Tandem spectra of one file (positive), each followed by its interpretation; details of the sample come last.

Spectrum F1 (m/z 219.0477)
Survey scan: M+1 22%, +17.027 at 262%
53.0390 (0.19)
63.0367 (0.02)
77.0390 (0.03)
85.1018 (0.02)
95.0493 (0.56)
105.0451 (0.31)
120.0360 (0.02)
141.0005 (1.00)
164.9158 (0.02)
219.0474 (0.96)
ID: [M+H]+ of C12H10O2S, probably Diphenylsulfone, O=S(=O)(c1ccccc1)c1ccccc1. Likely class: Benzene and substituted derivatives. RT 11.0 min. Collision energy 30.
Assigned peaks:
- 53.0390: C4H5+
- 95.0493: C6H7O+
- 141.0005: C6H5O2S+ (piece *S(=O)(=O)c1ccccc1)
- 219.0474: C12H11O2S+ precursor
Possible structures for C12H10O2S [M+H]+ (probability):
- Diphenylsulfone, O=S(=O)(c1ccccc1)c1ccccc1, p=0.90
- not listed, p=0.10

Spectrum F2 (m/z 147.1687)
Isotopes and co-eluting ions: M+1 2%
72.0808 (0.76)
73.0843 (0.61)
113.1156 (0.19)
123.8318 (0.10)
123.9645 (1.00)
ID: Ion formula C7H20N3+; adduct and structure open. What was isolated is the M+1 isotope of that ion. RT 11.1 min. Collision energy 30.

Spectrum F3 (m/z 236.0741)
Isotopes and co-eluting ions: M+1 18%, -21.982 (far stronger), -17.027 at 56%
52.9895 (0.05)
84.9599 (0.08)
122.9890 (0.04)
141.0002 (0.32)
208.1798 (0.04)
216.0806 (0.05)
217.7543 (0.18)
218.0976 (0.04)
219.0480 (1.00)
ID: Ion formula C12H14NO2S+; adduct and structure open. A better scan would help confirm this. RT 11.1 min. Collision energy 30.
Assigned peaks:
- 141.0002: C6H5O2S+ (loss of C6H9N)
- 219.0480: C12H11O2S+ (loss of NH3)

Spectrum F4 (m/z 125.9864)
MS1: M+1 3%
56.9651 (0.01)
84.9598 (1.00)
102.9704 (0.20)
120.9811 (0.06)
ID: Likely calcium adduct ion: CaC3H4NO2+. RT 11.0 min. Collision energy 30.

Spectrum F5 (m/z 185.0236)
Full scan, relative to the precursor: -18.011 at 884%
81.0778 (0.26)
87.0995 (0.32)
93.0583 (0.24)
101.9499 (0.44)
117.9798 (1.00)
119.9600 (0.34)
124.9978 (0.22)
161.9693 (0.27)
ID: Reads as inorganic or metal-containing ion. RT 11.1 min. Collision energy 30.

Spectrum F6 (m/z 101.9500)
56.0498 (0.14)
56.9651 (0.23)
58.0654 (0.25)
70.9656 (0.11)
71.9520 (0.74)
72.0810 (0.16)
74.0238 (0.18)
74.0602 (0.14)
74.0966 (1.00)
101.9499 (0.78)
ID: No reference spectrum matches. Formula: undetermined. The spectrum may be mixed. RT 11.1 min. Collision energy 30.

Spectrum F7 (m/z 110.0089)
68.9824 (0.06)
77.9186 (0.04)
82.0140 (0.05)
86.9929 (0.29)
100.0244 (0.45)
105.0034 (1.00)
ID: Likely magnesium adduct ion: MgC3H4NO2+. RT 11.1 min. Collision energy 30.

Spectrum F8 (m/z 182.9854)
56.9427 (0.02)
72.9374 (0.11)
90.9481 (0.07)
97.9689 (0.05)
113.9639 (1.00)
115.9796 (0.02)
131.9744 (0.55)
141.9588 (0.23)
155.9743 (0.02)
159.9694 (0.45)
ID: Reads as inorganic or metal-containing ion. RT 11.0 min. Collision energy 30.

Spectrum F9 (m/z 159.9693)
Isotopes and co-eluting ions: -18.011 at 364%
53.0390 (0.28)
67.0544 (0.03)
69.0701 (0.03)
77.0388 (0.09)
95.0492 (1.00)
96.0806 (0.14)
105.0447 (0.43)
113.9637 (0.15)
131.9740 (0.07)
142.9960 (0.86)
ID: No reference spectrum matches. Formula: undetermined. Precursor loses CH2O2 to 113.9637. RT 11.0 min. Collision energy 30.

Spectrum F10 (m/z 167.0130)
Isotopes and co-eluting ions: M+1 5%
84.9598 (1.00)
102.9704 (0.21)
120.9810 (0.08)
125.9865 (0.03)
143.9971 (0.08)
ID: Reads as inorganic or metal-containing ion. RT 11.0 min. Collision energy 30.

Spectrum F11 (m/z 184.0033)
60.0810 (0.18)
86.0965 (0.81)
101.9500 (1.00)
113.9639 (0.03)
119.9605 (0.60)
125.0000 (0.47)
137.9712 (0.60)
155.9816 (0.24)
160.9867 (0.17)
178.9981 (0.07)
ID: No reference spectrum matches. Formula: undetermined. RT 11.1 min. Collision energy 30.

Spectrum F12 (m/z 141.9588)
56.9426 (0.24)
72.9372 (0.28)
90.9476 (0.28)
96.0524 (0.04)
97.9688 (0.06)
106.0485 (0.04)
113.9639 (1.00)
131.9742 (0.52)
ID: Reads as inorganic or metal-containing ion. RT 11.1 min. Collision energy 30.

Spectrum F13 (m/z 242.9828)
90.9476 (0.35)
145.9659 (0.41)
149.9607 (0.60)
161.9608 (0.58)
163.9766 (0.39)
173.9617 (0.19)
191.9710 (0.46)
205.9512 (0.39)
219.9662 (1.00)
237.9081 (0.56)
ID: Reads as inorganic or metal-containing ion. RT 11.1 min. Collision energy 30.

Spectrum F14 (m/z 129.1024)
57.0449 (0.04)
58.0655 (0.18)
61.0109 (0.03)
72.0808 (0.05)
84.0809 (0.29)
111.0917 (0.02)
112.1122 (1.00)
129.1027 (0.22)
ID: Ion C6H13N2O+, likely [M+H]+ of C6H12N2O; structure open. The spectrum may be mixed. RT 11.0 min. Collision energy 30.

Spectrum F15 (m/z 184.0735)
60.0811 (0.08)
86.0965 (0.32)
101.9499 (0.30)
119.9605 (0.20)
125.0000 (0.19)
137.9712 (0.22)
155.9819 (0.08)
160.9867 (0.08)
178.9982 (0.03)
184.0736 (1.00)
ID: C5H15NO4P, seen as [M]+; assigned to Phosphocholine, C[N+](C)(C)CCOP(=O)([O-])O. The spectrum may be mixed. RT 11.1 min. Collision energy 30.

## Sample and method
Species: Arabidopsis thaliana
MS platform: Thermo Q Exactive HF hybrid Orbitrap
Material: plant tissue
Method: HILIC amide, positive mode
Study: Arabidopsis Nit1 knockout metabolomics
